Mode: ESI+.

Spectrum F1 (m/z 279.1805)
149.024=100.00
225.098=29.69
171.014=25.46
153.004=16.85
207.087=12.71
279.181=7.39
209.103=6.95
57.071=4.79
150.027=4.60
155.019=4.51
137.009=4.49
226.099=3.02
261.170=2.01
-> Tentative formulas, best first: C14H23N4O2+, score 0.15. Observed at 29.7 min.

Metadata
Source given for the study: environmental samples
Method: hydroxyl derivatization
Study: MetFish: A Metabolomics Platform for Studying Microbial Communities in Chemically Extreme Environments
